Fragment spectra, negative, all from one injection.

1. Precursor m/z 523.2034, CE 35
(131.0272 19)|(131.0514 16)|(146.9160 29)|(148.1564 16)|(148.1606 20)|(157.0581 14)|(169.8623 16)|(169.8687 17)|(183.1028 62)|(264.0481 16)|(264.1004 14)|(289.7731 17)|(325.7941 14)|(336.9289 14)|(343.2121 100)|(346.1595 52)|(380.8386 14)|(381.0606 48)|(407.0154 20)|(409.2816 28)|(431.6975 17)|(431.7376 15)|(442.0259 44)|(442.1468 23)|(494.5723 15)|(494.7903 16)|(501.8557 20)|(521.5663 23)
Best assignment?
Best ion formula, uncertain: C22H35O14-. Much of the strong signal is not assigned to this ion. RT 2197 s.

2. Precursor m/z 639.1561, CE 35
(315.0509 17) "C16H11O7-"|(357.0611 4) "C18H13O8-"|(477.1029 100) "C22H21O12-"|(478.1065 17)|(519.1138 14) "C24H23O13-"|(520.1171 3)
What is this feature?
Likely Isorhamnetin-3,7-di-O-glucoside, COc1cc(-c2oc3cc(OC4OC(CO)C(O)C(O)C4O)cc(O)c3c(=O)c2OC2OC(CO)C(O)C(O)C2O)ccc1O or a close isomer (C28H32O17, [M-H]-). Estimated probability 0.83. RT 2240 s.

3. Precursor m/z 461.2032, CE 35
(140.8959 5)|(140.9165 5)|(144.0532 4)|(150.0231 6)|(154.8791 4)|(154.8978 5)|(157.1451 5)|(157.1617 4)|(157.1741 6)|(157.1843 4)|(165.0454 6)|(233.0669 11) "C9H13O7-"|(234.0036 5)|(234.7630 4)|(287.6910 6)|(293.0873 100) "C11H17O9-"|(293.1422 4)|(315.7425 11)|(327.8156 9)|(366.7643 9)|(409.2881 8)|(427.1267 6)|(427.1808 4)|(442.0374 21)|(448.3793 4)|(455.0731 6)|(455.2209 5)
What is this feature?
Best ion formula, uncertain: C21H33O11-. Estimated probability 0.81. RT 2255 s.
Structure candidates for C21H34O11 [M-H]-, most likely first: 0.07 CC1(C)C2CC(=O)C1(C)C(OC1OC(COC3OCC(O)(CO)C3O)C(O)C(O)C1O)C2; 0.03 CC12C=CC(OC3OC(COC4OCC(O)(CO)C4O)C(O)C(O)C3O)(CC1)C(C)(C)O2 (in silico); 0.90 none of these

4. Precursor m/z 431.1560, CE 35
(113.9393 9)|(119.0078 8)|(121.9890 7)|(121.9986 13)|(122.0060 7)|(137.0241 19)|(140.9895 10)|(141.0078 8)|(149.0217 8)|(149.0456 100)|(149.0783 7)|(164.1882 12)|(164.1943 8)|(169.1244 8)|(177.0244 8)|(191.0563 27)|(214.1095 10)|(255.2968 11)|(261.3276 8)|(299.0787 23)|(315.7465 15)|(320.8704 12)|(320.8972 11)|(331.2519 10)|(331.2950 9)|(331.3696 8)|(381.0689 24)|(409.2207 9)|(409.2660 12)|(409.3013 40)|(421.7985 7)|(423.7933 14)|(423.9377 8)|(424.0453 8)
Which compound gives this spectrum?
Ion C19H27O11-, likely [M-H]- of C19H28O11; structure open. Much of the strong signal is not assigned to this ion. RT 2258 s.

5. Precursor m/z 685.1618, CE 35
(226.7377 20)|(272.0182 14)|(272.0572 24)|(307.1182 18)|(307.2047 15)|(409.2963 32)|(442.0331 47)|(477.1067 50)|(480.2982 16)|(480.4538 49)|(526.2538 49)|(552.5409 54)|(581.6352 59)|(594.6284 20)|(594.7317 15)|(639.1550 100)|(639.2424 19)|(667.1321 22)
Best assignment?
Best ion formula, uncertain: C29H33O19-. Much of the strong signal is not assigned to this ion. RT 2269 s.

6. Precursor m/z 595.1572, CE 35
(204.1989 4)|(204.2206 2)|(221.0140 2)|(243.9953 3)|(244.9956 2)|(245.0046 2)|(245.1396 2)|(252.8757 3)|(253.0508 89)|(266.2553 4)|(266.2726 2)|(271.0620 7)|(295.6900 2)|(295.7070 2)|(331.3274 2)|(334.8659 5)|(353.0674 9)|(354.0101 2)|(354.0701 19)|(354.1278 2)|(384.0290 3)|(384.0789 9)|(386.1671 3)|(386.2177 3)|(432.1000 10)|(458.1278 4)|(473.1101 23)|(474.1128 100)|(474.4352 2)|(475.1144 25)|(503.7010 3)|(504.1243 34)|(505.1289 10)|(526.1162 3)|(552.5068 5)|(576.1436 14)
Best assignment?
Best ion formula, uncertain: C27H29O15-. What was isolated is the M+2 isotope of that ion. RT 2273 s.

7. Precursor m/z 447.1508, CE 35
(381.0482 2)|(401.1442 100) "C18H25O10-"|(442.0168 3)
What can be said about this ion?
Best ion formula, uncertain: C19H27O12-. Estimated probability 0.78. RT 2278 s.

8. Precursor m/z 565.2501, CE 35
(168.9083 2)|(217.2119 2)|(261.0615 2)|(273.2116 2)|(381.0394 4)|(409.2635 3)|(441.9897 3)|(442.0234 2)|(480.4617 4)|(519.2434 100) "C24H39O12-"|(520.1342 3)|(522.5850 2)|(534.2153 2)|(543.8188 2)|(552.5161 4)
What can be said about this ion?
Best ion formula, uncertain: C25H41O14-. Estimated probability 0.81. RT 2280 s.

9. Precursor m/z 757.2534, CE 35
(219.8613 7)|(233.0152 10) "C4H9O11-"|(238.7498 7)|(243.0205 10)|(257.1713 9)|(264.1951 13)|(264.7275 7)|(297.6845 7)|(302.1589 11)|(303.1852 7)|(334.8410 7)|(334.8666 12)|(338.6728 8)|(340.3809 6)|(351.2132 8) "C27H27-"|(355.0681 8) "C15H15O10-"|(355.1043 100) "C16H19O9-"|(358.8318 7)|(358.9496 9)|(371.2315 9)|(378.1442 7)|(378.2146 8)|(408.7566 7)|(409.1511 7) "C20H25O9-"|(409.2072 9) "C18H33O10-"|(409.2898 7)|(417.8186 8)|(420.7302 7)|(442.0351 12)|(504.7619 7)|(512.4949 7)|(552.5319 32)|(581.9324 10)|(698.9161 9)|(699.1978 11)|(736.4403 8)
Identity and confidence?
Best ion formula, uncertain: C34H45O19-. A better scan would help confirm this. Estimated probability 0.76. RT 2295 s.

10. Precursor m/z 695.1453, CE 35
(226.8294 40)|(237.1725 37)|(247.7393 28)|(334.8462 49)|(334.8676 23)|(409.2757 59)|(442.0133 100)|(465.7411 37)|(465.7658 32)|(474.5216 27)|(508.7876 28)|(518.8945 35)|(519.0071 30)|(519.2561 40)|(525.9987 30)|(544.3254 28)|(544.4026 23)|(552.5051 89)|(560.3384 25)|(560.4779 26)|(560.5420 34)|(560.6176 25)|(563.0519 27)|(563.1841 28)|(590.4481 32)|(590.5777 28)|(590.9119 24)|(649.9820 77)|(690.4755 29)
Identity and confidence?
Composition C30H31O19-; not identified further. A better scan would help confirm this. Much of the strong signal is not assigned to this ion. RT 2303 s.

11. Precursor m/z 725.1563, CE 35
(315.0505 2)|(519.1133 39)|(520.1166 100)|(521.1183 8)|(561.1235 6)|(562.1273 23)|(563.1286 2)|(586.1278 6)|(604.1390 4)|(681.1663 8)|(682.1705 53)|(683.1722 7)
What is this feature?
Ion C31H33O20-, likely [M-H]- of C31H34O20; structure open. Much of the strong signal is not assigned to this ion. RT 2325 s.

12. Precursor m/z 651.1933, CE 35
(284.0331 2)|(285.0406 18) "C15H9O6-"|(446.0850 4)|(447.0935 82) "C21H19O11-"|(489.1044 100) "C23H21O12-"|(531.1155 16) "C25H23O13-"|(591.1384 4)
What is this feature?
Best ion formula, uncertain: C30H35O16-. Estimated probability 0.79. RT 2332 s.

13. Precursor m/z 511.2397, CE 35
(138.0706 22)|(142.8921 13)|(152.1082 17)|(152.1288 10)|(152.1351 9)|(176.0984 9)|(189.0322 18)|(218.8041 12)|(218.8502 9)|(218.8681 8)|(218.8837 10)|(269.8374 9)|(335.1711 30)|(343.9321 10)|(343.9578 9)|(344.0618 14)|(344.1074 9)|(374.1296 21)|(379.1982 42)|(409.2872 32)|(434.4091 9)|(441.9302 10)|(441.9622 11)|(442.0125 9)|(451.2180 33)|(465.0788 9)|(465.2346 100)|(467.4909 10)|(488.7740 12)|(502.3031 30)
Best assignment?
Composition C22H39O13-; not identified further. RT 2350 s.

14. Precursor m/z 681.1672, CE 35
(204.0130 3)|(315.0522 5) "C16H11O7-"|(357.0554 3)|(381.0448 4)|(394.6622 3)|(409.2806 4)|(442.0197 7)|(477.1042 94) "C22H21O12-"|(484.2675 2)|(502.2994 5)|(505.2660 15)|(519.1146 100) "C24H23O13-"|(552.5239 10)|(561.1257 12) "C26H25O14-"|(618.4684 3)|(621.1570 4)|(653.6667 3)|(663.2871 6)
What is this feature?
Ion C30H33O18-, likely [M-H]- of C30H34O18; structure open. Estimated probability 0.80. RT 2371 s.

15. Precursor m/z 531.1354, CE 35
(137.0105 3)|(137.0231 3)|(167.9112 4)|(167.9467 3)|(171.8174 3)|(173.8119 4)|(179.1813 4)|(191.7813 3)|(191.8009 3)|(270.9291 3)|(381.0591 4)|(381.0807 3)|(399.4367 4)|(409.2959 9)|(412.4609 3)|(433.8965 3)|(441.8604 3)|(441.9960 4)|(447.0291 3)|(469.4986 4)|(469.7234 3)|(486.7857 3)|(486.9786 3)|(487.1465 100) "C21H27O13-"|(489.4424 6)|(499.7563 3)|(526.2108 9)
Annotation?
Best ion formula, uncertain: C22H27O15-. Estimated probability 0.57. RT 2394 s.

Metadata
Listed for the study as a whole: Petroselinum crispum, blank sample
Instrument: LTQ-FT (Thermo Fisher Scientific)
This injection: cultivar: Paramount; organism: Petroselinum crispum; tissue: shoot
Project: LC-MS analysis of parsley
